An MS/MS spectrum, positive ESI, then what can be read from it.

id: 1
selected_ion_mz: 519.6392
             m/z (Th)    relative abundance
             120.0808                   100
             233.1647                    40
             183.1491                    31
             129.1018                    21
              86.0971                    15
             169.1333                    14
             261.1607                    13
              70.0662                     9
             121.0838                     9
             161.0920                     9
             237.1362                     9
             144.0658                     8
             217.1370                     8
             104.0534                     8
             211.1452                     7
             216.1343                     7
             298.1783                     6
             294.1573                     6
By mass alone: 161.0920 C6H13N2O3+, 144.0658 C6H10NO3+, 86.0971 C5H12N+. Retention 3.7 min.

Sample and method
Organism or sample type: Mus musculus
Mass spectrometer: impact
Preparation in this study: C18 reversed-phase UHPLC, Bruker Maxis Impact QTOF, positive polarity data-dependent MS/MS; 5 µL injection; samples in 96-well plates.
This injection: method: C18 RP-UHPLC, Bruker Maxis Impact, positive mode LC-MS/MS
Keywords: GNPS, Metabolomics, mus musculus
